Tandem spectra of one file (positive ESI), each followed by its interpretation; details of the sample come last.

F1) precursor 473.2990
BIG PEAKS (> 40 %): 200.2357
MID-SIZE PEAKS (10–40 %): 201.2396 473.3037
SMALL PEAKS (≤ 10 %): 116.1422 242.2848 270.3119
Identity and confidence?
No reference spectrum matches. Formula candidates: C27H41N2O5+, score 0.08. Eluted at 13.0 min.

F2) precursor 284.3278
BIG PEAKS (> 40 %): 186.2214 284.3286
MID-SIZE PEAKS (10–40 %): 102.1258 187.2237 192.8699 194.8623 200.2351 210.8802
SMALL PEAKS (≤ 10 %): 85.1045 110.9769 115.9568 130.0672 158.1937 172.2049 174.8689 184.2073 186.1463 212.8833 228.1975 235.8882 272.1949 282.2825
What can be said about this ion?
Best ion formula, uncertain: C19H42N+. This scan alone may not settle the call. Confidence 0.68. Eluted at 12.5 min.

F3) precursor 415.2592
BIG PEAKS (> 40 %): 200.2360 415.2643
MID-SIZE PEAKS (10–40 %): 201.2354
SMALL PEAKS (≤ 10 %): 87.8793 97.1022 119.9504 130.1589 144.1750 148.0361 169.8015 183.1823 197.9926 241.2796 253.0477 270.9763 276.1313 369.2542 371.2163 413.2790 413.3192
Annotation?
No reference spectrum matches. No confident formula. By mass alone: 144.1750 C9H22N+, 130.1589 C8H20N+, 97.1022 C7H13+. Eluted at 12.7 min.

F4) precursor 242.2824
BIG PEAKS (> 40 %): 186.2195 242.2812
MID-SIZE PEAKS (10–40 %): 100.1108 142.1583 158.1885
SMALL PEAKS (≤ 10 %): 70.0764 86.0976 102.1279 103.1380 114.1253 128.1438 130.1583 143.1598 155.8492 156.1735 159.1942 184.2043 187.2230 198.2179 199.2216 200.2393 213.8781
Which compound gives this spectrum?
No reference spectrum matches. No confident formula. Neutral losses: C4H8 to 186.2195. By mass alone: 142.1583 C9H20N+, 102.1279 C6H16N+, 100.1108 C6H14N+. Eluted at 12.2 min.

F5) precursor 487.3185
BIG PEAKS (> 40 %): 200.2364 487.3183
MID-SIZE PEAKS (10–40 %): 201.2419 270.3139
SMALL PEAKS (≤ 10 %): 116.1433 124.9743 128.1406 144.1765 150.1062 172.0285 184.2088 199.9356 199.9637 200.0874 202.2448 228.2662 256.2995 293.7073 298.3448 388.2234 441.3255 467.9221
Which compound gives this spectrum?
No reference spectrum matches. No confident formula. By mass alone: 144.1765 C9H22N+, 116.1433 C7H18N+. Eluted at 12.4 min.

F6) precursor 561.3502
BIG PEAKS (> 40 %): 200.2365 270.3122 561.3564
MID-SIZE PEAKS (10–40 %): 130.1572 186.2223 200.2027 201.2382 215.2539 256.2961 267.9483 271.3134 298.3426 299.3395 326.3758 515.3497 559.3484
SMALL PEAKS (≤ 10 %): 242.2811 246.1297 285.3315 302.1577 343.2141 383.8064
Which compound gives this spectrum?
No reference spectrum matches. No confident formula. Neutral losses: CH2O2 to 515.3497. By mass alone: 130.1572 C8H20N+. Eluted at 12.2 min.

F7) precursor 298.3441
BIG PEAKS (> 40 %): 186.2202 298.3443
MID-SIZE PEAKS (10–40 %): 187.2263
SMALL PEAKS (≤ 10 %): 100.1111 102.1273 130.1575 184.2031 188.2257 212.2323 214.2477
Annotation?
Best ion formula, uncertain: C20H44N+. Likely class: Organonitrogen compounds. This scan alone may not settle the call. Confidence 0.69. Eluted at 12.2 min.

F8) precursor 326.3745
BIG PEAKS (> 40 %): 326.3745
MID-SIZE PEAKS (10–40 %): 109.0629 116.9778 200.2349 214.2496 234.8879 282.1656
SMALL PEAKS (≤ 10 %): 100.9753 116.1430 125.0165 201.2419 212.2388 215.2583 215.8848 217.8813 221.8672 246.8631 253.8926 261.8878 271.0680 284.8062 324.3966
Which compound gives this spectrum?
Best ion formula, uncertain: C22H48N+. This scan alone may not settle the call. Eluted at 12.1 min.

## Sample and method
MS platform: maXis
Run type: blank
Title: Cave Bacteria Metabolic Profiling
Repository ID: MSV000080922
